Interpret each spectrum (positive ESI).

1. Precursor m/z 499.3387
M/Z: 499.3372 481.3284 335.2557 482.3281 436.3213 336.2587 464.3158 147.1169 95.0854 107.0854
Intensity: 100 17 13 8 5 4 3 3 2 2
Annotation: Best ion formula, uncertain: C29H48NaO5+. RT 6.8 min.
Peaks: 499.3372: C29H48NaO5+ (precursor) | 481.3284: C29H46NaO4+ (H2O lost) | 335.2557: C19H36NaO3+ | 147.1169: C11H15+ | 107.0854: C8H11+ | 95.0854: C7H11+

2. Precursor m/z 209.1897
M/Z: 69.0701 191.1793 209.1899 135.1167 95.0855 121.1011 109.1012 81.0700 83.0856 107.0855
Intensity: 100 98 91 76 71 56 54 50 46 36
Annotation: C14H25O+; most likely C14H26O2 as [M+H-H2O]+. No structure assigned. Class: Fatty Acyls. RT 6.8 min.
Peaks: 209.1899: C14H25O+ (precursor) | 191.1793: C14H23+ (H2O lost) | 135.1167: C10H15+ (C4H10O lost) | 121.1011: C9H13+ (C5H12O lost) | 109.1012: C8H13+ | 107.0855: C8H11+ | 95.0855: C7H11+ | 83.0856: C6H11+ | 81.0700: C6H9+ | 69.0701: C5H9+

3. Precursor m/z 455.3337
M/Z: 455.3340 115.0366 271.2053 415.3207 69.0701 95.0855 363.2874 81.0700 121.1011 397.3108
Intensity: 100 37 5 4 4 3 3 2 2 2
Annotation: C24H48NaO6+; most likely C24H48O6 as [M+Na]+. No structure assigned. Class: Fatty Acyls. A better scan would help confirm this. RT 6.9 min.
Peaks: 455.3340: C24H48NaO6+ (precursor) | 121.1011: C9H13+ | 115.0366: C3H8NaO3+ | 95.0855: C7H11+ | 81.0700: C6H9+ | 69.0701: C5H9+

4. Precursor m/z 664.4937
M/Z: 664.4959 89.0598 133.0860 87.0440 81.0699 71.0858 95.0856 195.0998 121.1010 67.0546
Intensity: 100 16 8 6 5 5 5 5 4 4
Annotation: Low-mass fragments fit 133.0860 C6H13O3+, 121.1010 C9H13+, 95.0856 C7H11+, 89.0598 C4H9O2+, 87.0440 C4H7O2+, 81.0699 C6H9+, 71.0858 C5H11+, 67.0546 C5H7+. RT 6.9 min.

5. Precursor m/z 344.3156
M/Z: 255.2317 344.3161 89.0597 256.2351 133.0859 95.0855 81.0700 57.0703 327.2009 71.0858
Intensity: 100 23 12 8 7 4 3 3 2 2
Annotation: C20H42NO3+; most likely C20H42NO3 as [M]+. No structure assigned. RT 6.9 min.
Peaks: 344.3161: C20H42NO3+ (precursor) | 255.2317: C16H31O2+ (C4H11NO lost)
Possible structures for C20H42NO3 [M]+ (probability): CCCCCCCCCCCCCC(=O)OCC[N+](C)(C)CCO (in silico) 13% | not listed 87%

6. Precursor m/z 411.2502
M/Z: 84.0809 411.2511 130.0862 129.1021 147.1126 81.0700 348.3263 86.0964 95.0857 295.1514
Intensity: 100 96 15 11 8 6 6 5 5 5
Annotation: Low-mass fragments fit 147.1126 C6H15N2O2+, 130.0862 C6H12NO2+, 129.1021 C6H13N2O+, 95.0857 C7H11+, 86.0964 C5H12N+, 84.0809 C5H10N+, 81.0700 C6H9+. Formula candidates: C22H31N6O2+ (score 0.11, explains 91%). RT 6.9 min.

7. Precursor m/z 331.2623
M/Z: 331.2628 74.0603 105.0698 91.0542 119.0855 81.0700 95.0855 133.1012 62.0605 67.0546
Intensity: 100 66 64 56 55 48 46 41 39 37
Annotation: Ion formula C22H35O2+; adduct and structure open. RT 6.9 min.
Peaks: 331.2628: C22H35O2+ (precursor) | 133.1012: C10H13+ | 119.0855: C9H11+ | 105.0698: C8H9+ | 95.0855: C7H11+ | 91.0542: C7H7+ | 81.0700: C6H9+ | 67.0546: C5H7+

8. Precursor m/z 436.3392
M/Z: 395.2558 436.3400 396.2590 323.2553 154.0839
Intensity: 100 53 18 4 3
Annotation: Ion formula C24H47NNaO4+; adduct and structure open. A better scan would help confirm this. Some main peaks are unassigned, so the spectrum may be mixed. RT 6.9 min.

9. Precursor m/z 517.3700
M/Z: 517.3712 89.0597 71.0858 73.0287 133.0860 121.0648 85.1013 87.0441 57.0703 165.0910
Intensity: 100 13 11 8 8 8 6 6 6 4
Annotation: C26H54NaO8+; most likely C26H54O8 as [M+Na]+. No structure assigned. Class: Organooxygen compounds. Another ion of the same compound would help confirm this. RT 6.9 min.
Peaks: 517.3712: C26H54NaO8+ (precursor) | 165.0910: C10H13O2+ | 133.0860: C6H13O3+ | 121.0648: C8H9O+ | 89.0597: C4H9O2+ | 87.0441: C4H7O2+ | 85.1013: C6H13+ | 73.0287: C3H5O2+ | 71.0858: C5H11+ | 57.0703: C4H9+

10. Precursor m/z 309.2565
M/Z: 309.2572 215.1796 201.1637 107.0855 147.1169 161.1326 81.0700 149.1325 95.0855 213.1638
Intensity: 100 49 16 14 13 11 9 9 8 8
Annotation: Best ion formula, uncertain: C23H33+. RT 6.9 min.
Peaks: 309.2572: C23H33+ (precursor) | 215.1796: C16H23+ (C7H10 lost) | 213.1638: C16H21+ (C7H12 lost) | 201.1637: C15H21+ | 161.1326: C12H17+ | 149.1325: C11H17+ | 147.1169: C11H15+ | 107.0855: C8H11+ | 95.0855: C7H11+ | 81.0700: C6H9+

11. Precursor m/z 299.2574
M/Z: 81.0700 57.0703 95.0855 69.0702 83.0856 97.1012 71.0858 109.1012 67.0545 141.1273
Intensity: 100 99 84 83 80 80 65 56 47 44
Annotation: C18H35O3+; most likely C18H34O3 as [M+H]+. No structure assigned. Class: Fatty Acyls. RT 6.9 min.
Peaks: 141.1273: C9H17O+ | 109.1012: C8H13+ | 97.1012: C7H13+ | 95.0855: C7H11+ | 83.0856: C6H11+ | 81.0700: C6H9+ | 71.0858: C5H11+ | 69.0702: C5H9+ | 67.0545: C5H7+ | 57.0703: C4H9+
Possible structures for C18H34O3 [M+H]+ (probability): 9-Oxooctadecanoic acid, CCCCCCCCCC(=O)CCCCCCCC(=O)O 30% | 10-Oxooctadecanoic acid, CCCCCCCCC(=O)CCCCCCCCC(=O)O 5% | FA 18:1+1O, CCCCCCCCC1OC1CCCCCCCC(=O)O 4% | not listed 61%

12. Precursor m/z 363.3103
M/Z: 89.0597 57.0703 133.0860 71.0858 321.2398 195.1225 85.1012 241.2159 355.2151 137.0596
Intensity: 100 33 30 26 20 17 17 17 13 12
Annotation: [M+H]+ of C20H42O5; a weak lead is 3,6,9,12-Tetraoxatetracosan-1-ol, CCCCCCCCCCCCOCCOCCOCCOCCO or something close to it. Class: Organooxygen compounds. RT 7.0 min.
Peaks: 195.1225: C8H19O5+ | 85.1012: C6H13+ | 71.0858: C5H11+ | 57.0703: C4H9+
Possible structures for C20H42O5 [M+H]+ (probability): 3,6,9,12-Tetraoxatetracosan-1-ol, CCCCCCCCCCCCOCCOCCOCCOCCO 61% | 2-[2-[2-[2-(3-methylundecoxy)ethoxy]ethoxy]ethoxy]ethanol, CCCCCCCCC(C)CCOCCOCCOCCOCCO 4% | 2-[2-[2-[2-(5-methylundecoxy)ethoxy]ethoxy]ethoxy]ethanol, CCCCCCC(C)CCCCOCCOCCOCCOCCO 3% | not listed 32%

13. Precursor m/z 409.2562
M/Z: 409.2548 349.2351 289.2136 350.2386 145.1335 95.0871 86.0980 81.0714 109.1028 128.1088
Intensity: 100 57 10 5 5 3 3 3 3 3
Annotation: C21H38NaO6+; most likely C21H38O6 as [M+Na]+. No structure assigned. A better scan would help confirm this. RT 7.0 min.
Peaks: 409.2548: C21H38NaO6+ (precursor) | 349.2351: C19H34NaO4+ (C2H4O2 lost) | 289.2136: C17H30NaO2+

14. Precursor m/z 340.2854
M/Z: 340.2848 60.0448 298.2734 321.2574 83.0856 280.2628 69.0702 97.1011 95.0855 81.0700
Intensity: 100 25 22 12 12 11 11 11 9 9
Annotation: C20H38NO3+; most likely C20H37NO3 as [M+H]+. No structure assigned. Class: Fatty Acyls. RT 7.1 min.
Peaks: 340.2848: C20H38NO3+ (precursor) | 298.2734: C18H36NO2+ (C2H2O lost) | 280.2628: C18H34NO+ (C2H4O2 lost) | 97.1011: C7H13+ | 95.0855: C7H11+ | 83.0856: C6H11+ | 81.0700: C6H9+ | 69.0702: C5H9+ | 60.0448: C2H6NO+

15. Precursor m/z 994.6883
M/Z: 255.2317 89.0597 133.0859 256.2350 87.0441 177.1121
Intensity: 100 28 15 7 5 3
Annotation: [M+NH4]+ of C48H96O19; a weak lead is CCCCCCCCCCCCCC(=O)OCCOCCOCCOCCOCCOCCOCCOCCOCCOCCOCCOCCOCCOCCOCCOCCOCCO or something close to it. RT 7.1 min.
Peaks: 255.2317: C16H31O2+ | 133.0859: C6H13O3+ | 89.0597: C4H9O2+ | 87.0441: C4H7O2+
Possible structures for C48H96O19 [M+NH4]+ (probability): CCCCCCCCCCCCCC(=O)OCCOCCOCCOCCOCCOCCOCCOCCOCCOCCOCCOCCOCCOCCOCCOCCOCCO 69% | not listed 31%

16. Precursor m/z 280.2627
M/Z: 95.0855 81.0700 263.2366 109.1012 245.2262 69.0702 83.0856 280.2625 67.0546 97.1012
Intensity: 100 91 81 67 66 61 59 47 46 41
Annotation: Likely the lipid FA 18:2 amide (C18H33NO, [M+H]+). RT 7.2 min.
Peaks: 280.2625: C18H34NO+ (precursor) | 263.2366: C18H31O+ (NH3 lost) | 245.2262: C18H29+ (H2O + NH3 lost) | 109.1012: C8H13+ | 97.1012: C7H13+ | 95.0855: C7H11+ | 83.0856: C6H11+ | 81.0700: C6H9+ | 69.0702: C5H9+ | 67.0546: C5H7+

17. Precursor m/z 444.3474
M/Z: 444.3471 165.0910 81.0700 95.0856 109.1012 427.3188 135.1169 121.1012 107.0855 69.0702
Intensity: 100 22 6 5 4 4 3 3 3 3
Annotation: Ion formula C28H46NO3+; adduct and structure open. A better scan would help confirm this. RT 7.2 min.
Peaks: 444.3471: C28H46NO3+ (precursor) | 427.3188: C28H43O3+ (NH3 lost) | 165.0910: C10H13O2+ | 135.1169: C10H15+ | 121.1012: C9H13+ | 109.1012: C8H13+ | 107.0855: C8H11+ | 95.0856: C7H11+ | 81.0700: C6H9+ | 69.0702: C5H9+

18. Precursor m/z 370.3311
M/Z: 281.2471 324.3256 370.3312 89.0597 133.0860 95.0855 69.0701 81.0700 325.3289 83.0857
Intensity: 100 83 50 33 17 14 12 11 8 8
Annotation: C22H44NO3+; most likely C22H43NO3 as [M+H]+. No structure assigned. RT 7.2 min.
Peaks: 370.3312: C22H44NO3+ (precursor) | 324.3256: C21H42NO+ (CH2O2 lost) | 281.2471: C18H33O2+ (C4H11NO lost) | 95.0855: C7H11+ | 83.0857: C6H11+ | 81.0700: C6H9+ | 69.0701: C5H9+

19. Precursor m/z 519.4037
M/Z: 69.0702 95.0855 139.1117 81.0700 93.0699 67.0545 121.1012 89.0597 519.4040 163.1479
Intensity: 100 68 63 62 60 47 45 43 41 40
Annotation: C32H55O5+; most likely C32H54O5 as [M+H]+. No structure assigned. RT 7.2 min.
Peaks: 519.4040: C32H55O5+ (precursor) | 163.1479: C12H19+ | 139.1117: C9H15O+ | 121.1012: C9H13+ | 95.0855: C7H11+ | 93.0699: C7H9+ | 81.0700: C6H9+ | 69.0702: C5H9+ | 67.0545: C5H7+

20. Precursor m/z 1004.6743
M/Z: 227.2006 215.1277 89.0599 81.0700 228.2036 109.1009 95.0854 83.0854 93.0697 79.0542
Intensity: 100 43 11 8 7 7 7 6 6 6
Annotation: Low-mass fragments fit 109.1009 C8H13+, 95.0854 C7H11+, 93.0697 C7H9+, 89.0599 C4H9O2+, 83.0854 C6H11+, 81.0700 C6H9+, 79.0542 C6H7+. RT 7.2 min.

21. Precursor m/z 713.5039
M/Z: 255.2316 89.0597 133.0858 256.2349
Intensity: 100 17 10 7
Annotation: Likely CCCCCCCCCCCCCC(=O)OCCOCCOCCOCCOCCOCCOCCOCCOCCOCCOCCO or a close isomer (C36H72O13, [M+H]+). RT 7.2 min.
Peaks: 255.2316: C16H31O2+ | 133.0858: C6H13O3+ | 89.0597: C4H9O2+
Possible structures for C36H72O13 [M+H]+ (probability): CCCCCCCCCCCCCC(=O)OCCOCCOCCOCCOCCOCCOCCOCCOCCOCCOCCO 72% | not listed 28%

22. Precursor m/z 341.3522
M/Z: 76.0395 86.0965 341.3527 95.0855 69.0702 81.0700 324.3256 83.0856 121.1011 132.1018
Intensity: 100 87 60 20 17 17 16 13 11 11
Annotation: C21H45N2O+; most likely C21H44N2O as [M+H]+. No structure assigned. RT 7.3 min.
Peaks: 341.3527: C21H45N2O+ (precursor) | 324.3256: C21H42NO+ (NH3 lost) | 121.1011: C9H13+ | 95.0855: C7H11+ | 86.0965: C5H12N+ | 83.0856: C6H11+ | 81.0700: C6H9+ | 69.0702: C5H9+

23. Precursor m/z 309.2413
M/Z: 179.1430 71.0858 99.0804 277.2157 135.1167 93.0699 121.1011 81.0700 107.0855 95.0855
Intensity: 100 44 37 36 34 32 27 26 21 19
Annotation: A weak lead: FA 18:3;O methyl ester, C19H32O3, [M+H]+. RT 7.3 min.
Peaks: 277.2157: C18H29O2+ (CH4O lost) | 179.1430: C12H19O+ | 135.1167: C10H15+ | 121.1011: C9H13+ | 107.0855: C8H11+ | 99.0804: C6H11O+ | 95.0855: C7H11+ | 93.0699: C7H9+ | 81.0700: C6H9+ | 71.0858: C5H11+

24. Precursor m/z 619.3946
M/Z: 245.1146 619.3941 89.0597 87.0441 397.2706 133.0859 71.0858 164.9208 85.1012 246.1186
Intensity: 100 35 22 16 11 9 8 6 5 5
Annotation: Best ion formula, uncertain: C30H58NaO11+. What was isolated is the M+2 isotope of that ion. RT 7.3 min.

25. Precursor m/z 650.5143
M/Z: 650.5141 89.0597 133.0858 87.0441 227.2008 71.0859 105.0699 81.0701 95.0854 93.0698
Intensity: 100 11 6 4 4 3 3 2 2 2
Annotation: Low-mass fragments fit 133.0858 C6H13O3+, 105.0699 C8H9+, 95.0854 C7H11+, 93.0698 C7H9+, 89.0597 C4H9O2+, 87.0441 C4H7O2+, 81.0701 C6H9+, 71.0859 C5H11+. RT 7.4 min.

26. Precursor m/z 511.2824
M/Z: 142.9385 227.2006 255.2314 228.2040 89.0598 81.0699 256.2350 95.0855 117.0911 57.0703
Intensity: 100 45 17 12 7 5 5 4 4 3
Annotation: Low-mass fragments fit 89.0598 C4H9O2+, 81.0699 C6H9+. RT 7.4 min.

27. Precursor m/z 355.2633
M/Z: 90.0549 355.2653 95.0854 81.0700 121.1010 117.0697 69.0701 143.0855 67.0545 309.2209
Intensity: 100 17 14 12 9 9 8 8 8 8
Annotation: Low-mass fragments fit 143.0855 C11H11+, 121.1010 C9H13+, 117.0697 C9H9+, 95.0854 C7H11+, 90.0549 C3H8NO2+, 81.0700 C6H9+, 69.0701 C5H9+, 67.0545 C5H7+. RT 7.5 min.

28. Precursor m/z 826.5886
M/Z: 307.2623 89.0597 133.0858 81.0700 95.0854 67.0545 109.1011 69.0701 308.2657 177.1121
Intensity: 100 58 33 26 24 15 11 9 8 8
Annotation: C42H84NO14+; most likely C42H80O14 as [M+NH4]+. No structure assigned. RT 7.5 min.
Peaks: 307.2623: C20H35O2+ | 177.1121: C8H17O4+ | 133.0858: C6H13O3+ | 109.1011: C8H13+ | 95.0854: C7H11+ | 89.0597: C4H9O2+ | 81.0700: C6H9+ | 69.0701: C5H9+ | 67.0545: C5H7+
Possible structures for C42H80O14 [M+NH4]+ (probability): CCCCCC=CCC=CCCCCCCCC(=O)OCCOCCOCCOCCOCCOCCOCCOCCOCCOCCOCCOCCO (in silico) 18% | not listed 82%

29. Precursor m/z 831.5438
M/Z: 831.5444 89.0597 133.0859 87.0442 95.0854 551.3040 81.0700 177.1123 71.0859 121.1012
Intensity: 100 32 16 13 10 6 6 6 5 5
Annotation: C42H80NaO14+; most likely C42H80O14 as [M+Na]+. No structure assigned. Another ion of the same compound would help confirm this. RT 7.5 min.
Peaks: 831.5444: C42H80NaO14+ (precursor) | 177.1123: C8H17O4+ | 133.0859: C6H13O3+ | 121.1012: C9H13+ | 95.0854: C7H11+ | 89.0597: C4H9O2+ | 87.0442: C4H7O2+ | 81.0700: C6H9+ | 71.0859: C5H11+

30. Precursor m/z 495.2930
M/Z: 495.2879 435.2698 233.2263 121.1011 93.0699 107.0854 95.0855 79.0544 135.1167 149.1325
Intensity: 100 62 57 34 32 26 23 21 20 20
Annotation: Low-mass fragments fit 149.1325 C11H17+, 135.1167 C10H15+, 121.1011 C9H13+, 107.0854 C8H11+, 95.0855 C7H11+, 93.0699 C7H9+, 79.0544 C6H7+. Formula candidates: C25H44NaO8+ (score 0.11, explains 100%). RT 7.5 min.

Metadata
Source: Homo sapiens
Acquired on: Q Exactive
Study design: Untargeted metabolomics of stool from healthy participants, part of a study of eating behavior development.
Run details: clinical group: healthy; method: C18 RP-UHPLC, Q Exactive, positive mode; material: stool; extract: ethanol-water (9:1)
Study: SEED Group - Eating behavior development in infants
Keywords: Metabolomics
MassIVE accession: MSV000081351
